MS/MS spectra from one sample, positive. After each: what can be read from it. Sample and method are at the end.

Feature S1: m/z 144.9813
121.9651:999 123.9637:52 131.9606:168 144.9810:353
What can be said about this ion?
Likely inorganic or metal-containing ion. Confidence 0.80. RT 878 s.

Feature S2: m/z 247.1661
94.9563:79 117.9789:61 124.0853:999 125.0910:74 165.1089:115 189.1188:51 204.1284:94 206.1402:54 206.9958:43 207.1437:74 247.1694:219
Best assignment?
Composition C12H19N6+; not identified further. This scan alone may not settle the call. Confidence 0.97. RT 879 s.
Peak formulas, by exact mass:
- 124.0853 C6H10N3+
- 206.1402 C10H16N5+ loss of C2H3N

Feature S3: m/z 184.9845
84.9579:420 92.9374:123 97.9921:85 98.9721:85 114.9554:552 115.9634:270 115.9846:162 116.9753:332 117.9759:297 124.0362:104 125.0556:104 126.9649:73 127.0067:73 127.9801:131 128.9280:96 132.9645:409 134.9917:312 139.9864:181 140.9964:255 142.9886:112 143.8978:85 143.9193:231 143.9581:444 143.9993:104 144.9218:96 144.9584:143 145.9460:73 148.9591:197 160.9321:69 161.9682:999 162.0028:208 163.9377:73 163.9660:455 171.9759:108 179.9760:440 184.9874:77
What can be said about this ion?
Likely inorganic or metal-containing ion. This scan alone may not settle the call. Confidence 0.78. RT 882 s.

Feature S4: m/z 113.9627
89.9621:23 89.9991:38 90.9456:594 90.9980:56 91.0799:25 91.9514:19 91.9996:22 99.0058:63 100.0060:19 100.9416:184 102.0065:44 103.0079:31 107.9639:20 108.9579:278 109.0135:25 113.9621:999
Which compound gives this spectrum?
Reads as iron adduct ion (FeC2H4NO+). This scan alone may not settle the call. Confidence 0.93. RT 885 s.

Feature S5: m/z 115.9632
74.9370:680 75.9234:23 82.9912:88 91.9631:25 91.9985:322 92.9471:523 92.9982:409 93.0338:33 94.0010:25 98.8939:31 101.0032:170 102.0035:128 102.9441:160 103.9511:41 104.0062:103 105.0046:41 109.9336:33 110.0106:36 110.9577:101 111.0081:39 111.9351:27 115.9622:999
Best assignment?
Likely inorganic or metal-containing ion. This scan alone may not settle the call. Confidence 0.74. RT 882 s.

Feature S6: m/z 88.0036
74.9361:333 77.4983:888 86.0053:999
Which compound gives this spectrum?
Likely inorganic or metal-containing ion. This scan alone may not settle the call. Confidence 0.78. RT 880 s.

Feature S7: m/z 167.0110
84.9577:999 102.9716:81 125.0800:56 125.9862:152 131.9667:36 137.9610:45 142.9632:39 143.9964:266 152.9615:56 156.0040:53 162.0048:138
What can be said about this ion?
Likely inorganic or metal-containing ion. Confidence 0.80. RT 885 s.

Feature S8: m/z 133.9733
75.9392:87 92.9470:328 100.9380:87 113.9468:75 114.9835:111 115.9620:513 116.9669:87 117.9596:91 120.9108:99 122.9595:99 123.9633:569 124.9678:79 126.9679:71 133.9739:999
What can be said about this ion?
Likely inorganic or metal-containing ion. This scan alone may not settle the call. Confidence 0.61. RT 880 s.

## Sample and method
Acquired on: maXis 4G
Run type: blank
Data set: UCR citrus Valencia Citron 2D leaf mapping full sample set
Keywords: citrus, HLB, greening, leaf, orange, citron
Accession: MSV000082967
